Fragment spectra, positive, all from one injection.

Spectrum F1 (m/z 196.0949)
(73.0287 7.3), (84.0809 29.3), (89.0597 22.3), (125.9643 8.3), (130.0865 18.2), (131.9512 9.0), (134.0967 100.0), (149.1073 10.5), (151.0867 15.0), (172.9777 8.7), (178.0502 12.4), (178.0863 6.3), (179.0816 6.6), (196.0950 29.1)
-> Tentative composition C8H15NNaO3+. Another ion of the same compound would help confirm this. RT 61 s.

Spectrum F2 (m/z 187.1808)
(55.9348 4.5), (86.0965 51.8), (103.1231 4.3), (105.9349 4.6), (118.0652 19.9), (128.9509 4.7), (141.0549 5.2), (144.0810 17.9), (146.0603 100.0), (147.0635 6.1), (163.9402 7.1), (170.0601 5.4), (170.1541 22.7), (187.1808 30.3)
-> Neutral losses: NH3 to 170.1541. Fragment formulas: 170.1541 C10H20NO+, 103.1231 C5H15N2+, 86.0965 C5H12N+. Ion C10H23N2O+, likely [M+H]+ of C10H22N2O; structure open. Much of the strong signal is not assigned to this ion. RT 61 s.

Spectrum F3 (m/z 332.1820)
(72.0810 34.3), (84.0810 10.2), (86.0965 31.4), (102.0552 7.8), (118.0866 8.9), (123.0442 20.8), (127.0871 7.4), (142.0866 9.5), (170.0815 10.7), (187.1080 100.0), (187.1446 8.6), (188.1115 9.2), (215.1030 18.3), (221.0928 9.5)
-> Main product ions: 215.1030 C9H15N2O4+, 187.1080 C8H15N2O3+, 170.0815 C8H12NO3+, 123.0442 C7H7O2+, 86.0965 C5H12N+, 72.0810 C4H10N+. [M+H]+ of C14H25N3O6; a weak lead is Asp-Val-Val, CC(C)C(NC(=O)C(NC(=O)C(N)CC(=O)O)C(C)C)C(=O)O or something close to it. (p = 0.60). RT 61 s.
Ranked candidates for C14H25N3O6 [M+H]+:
- Asp-Val-Val, CC(C)C(NC(=O)C(NC(=O)C(N)CC(=O)O)C(C)C)C(=O)O 0.60
- other 0.40

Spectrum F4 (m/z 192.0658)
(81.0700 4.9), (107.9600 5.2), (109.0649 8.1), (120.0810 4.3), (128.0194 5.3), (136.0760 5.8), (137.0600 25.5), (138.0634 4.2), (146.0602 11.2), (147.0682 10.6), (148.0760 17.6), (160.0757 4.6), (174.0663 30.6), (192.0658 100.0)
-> Neutral losses: CO2 to 148.0760, CH2O2 to 146.0602. Ion C10H10NO3+, likely [M+H]+ of C10H9NO3; structure open. This scan alone may not settle the call. (p = 0.73). RT 62 s.

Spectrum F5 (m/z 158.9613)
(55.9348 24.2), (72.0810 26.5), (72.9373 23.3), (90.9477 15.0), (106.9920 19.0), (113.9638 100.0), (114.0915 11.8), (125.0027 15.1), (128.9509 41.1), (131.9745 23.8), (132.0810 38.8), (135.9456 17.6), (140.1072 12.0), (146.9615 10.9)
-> Reads as inorganic or metal-containing ion. (p = 0.80). RT 62 s.

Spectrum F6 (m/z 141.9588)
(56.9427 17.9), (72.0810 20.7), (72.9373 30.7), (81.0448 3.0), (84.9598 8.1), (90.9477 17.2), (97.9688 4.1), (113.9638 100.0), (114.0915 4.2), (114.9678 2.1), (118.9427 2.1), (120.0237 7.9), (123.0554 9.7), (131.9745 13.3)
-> Reads as inorganic or metal-containing ion. (p = 0.80). RT 63 s.

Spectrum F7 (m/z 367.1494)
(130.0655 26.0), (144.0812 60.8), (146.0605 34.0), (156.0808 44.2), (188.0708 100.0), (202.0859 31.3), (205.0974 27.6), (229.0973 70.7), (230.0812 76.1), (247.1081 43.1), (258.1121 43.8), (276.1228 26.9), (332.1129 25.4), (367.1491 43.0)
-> Neutral losses: H2O + NH3 to 332.1129, C6H10O5 to 205.0974. Assigned ions: 230.0812 C13H12NO3+, 229.0973 C13H13N2O2+, 188.0708 C11H10NO2+, 144.0812 C10H10N+. [M+H]+ of C17H22N2O7; best candidate, uncertain: Tryptophan 2-C-mannoside, NC(Cc1c(C2OC(CO)C(O)C(O)C2O)[nH]c2ccccc12)C(=O)O. (p = 0.53). RT 64 s.
Ranked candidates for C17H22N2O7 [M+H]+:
- Tryptophan 2-C-mannoside, NC(Cc1c(C2OC(CO)C(O)C(O)C2O)[nH]c2ccccc12)C(=O)O 0.53
- 1-beta-D-Glucopyranosyl-L-tryptophan, NC(Cc1cn(C2OC(CO)C(O)C(O)C2O)c2ccccc12)C(=O)O 0.12
- O=C(O)C1Cc2c([nH]c3ccccc23)C(C(O)C(O)C(O)C(O)CO)N1 0.07
- NC(Cc1c[nH]c2ccccc12)C(=O)OC1C(O)OC(CO)C(O)C1O 0.03
- other 0.25

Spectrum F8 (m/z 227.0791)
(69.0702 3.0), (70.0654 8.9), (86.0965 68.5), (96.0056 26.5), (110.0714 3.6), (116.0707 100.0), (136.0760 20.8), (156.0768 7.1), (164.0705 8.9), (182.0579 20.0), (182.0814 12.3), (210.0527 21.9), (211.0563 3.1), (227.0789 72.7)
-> Neutral losses: NH3 to 210.0527, CH3NO to 182.0579. Assigned ions: 116.0707 C5H10NO2+, 96.0056 C2H3NNaO2+. [M+Na]+ of C11H12N2O2; best candidate, uncertain: Tryptophan, NC(Cc1c[nH]c2ccccc12)C(=O)O. (p = 0.57). RT 64 s.
Ranked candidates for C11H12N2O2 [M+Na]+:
- Tryptophan, NC(Cc1c[nH]c2ccccc12)C(=O)O 0.57
- other 0.43

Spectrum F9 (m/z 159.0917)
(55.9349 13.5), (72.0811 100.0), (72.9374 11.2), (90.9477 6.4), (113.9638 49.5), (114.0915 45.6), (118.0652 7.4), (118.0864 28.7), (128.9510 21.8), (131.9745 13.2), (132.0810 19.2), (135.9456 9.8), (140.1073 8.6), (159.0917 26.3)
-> Neutral losses: HCN to 132.0810. Assigned ions: 132.0810 C9H10N+, 118.0652 C8H8N+. Tentative composition C10H11N2+. Much of the strong signal is not assigned to this ion. RT 65 s.

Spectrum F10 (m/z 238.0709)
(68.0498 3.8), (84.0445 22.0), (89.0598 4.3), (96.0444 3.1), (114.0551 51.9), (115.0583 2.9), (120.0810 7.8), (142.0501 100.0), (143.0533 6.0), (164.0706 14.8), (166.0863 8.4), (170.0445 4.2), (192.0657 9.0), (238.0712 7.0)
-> Neutral losses: C2H2O3 to 164.0706. Fragments: 142.0501 C6H8NO3+, 114.0551 C5H8NO2+, 84.0445 C4H6NO+. [M+H]+ of C11H11NO5; best candidate, uncertain: O=C(CN1C(=O)CCC1C(=O)O)c1ccco1. Likely class: Carboxylic acids and derivatives. (p = 0.70). RT 65 s.
Ranked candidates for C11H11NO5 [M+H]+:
- O=C(CN1C(=O)CCC1C(=O)O)c1ccco1 0.70
- other 0.30

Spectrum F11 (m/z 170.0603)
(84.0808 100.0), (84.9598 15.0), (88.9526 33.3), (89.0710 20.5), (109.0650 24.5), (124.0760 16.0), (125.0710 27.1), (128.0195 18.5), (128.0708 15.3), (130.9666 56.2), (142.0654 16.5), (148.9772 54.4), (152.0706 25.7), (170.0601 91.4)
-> Neutral losses: CO to 142.0654. Tentative composition C11H8NO+. This scan alone may not settle the call. Much of the strong signal is not assigned to this ion. RT 66 s.

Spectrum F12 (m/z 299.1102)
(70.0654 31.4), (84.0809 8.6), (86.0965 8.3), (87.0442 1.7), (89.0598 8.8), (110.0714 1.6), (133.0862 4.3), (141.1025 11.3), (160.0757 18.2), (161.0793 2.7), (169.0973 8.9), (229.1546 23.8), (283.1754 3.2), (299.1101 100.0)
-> By mass alone: 169.0973 C8H13N2O2+, 141.1025 C7H13N2O+, 70.0654 C4H8N+. Possible markers: 70.0654 (proline immonium). RT 67 s.

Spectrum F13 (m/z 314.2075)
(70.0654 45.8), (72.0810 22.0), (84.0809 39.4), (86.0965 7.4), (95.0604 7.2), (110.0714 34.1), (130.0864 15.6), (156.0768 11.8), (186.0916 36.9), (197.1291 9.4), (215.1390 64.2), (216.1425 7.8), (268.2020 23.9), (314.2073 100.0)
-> Neutral losses: CH2O2 to 268.2020. Fragment formulas: 215.1390 C10H19N2O3+, 84.0809 C5H10N+, 70.0654 C4H8N+. Ion C15H28N3O4+, likely [M+H]+ of C15H27N3O4; structure open. (p = 0.82). RT 68 s.
Ranked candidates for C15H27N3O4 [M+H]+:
- Pro-Val-Val, CC(C)C(NC(=O)C(NC(=O)C1CCCN1)C(C)C)C(=O)O 0.14
- Val-Pro-Val, CC(C)C(N)C(=O)N1CCCC1C(=O)NC(C(=O)O)C(C)C 0.04
- other 0.82

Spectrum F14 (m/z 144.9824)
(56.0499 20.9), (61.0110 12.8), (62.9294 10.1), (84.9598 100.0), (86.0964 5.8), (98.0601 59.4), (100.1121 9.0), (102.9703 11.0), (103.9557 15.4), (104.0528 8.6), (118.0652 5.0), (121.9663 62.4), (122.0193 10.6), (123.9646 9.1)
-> Likely iron adduct ion: FeC3H7NO2+. This scan alone may not settle the call. (p = 0.95). RT 69 s.

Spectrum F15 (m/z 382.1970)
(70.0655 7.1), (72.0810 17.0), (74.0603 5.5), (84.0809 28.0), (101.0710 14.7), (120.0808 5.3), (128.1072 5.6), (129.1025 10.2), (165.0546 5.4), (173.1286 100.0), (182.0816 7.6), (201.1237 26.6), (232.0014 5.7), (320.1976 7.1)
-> [M+H]+ of C18H27N3O6; a weak lead is Thr-Val-Tyr, CC(C)C(NC(=O)C(N)C(C)O)C(=O)NC(Cc1ccc(O)cc1)C(=O)O or something close to it. (p = 0.52). RT 70 s.
Ranked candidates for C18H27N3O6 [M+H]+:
- Thr-Val-Tyr, CC(C)C(NC(=O)C(N)C(C)O)C(=O)NC(Cc1ccc(O)cc1)C(=O)O 0.20
- Val-Thr-Tyr, CC(C)C(N)C(=O)NC(C(=O)NC(Cc1ccc(O)cc1)C(=O)O)C(C)O 0.05
- Ser-Ile-Tyr, CCC(C)C(NC(=O)C(N)CO)C(=O)NC(Cc1ccc(O)cc1)C(=O)O 0.05
- other 0.70

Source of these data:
Organism or sample type: Homo sapiens
Mass spectrometer: Q Exactive
Study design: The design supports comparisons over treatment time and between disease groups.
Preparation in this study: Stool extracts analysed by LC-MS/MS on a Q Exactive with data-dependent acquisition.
Time: week 2
Material: feces
Clinical group: Crohn's disease
Dataset: Untargeted Metabolomics Samples UCSD
Accession: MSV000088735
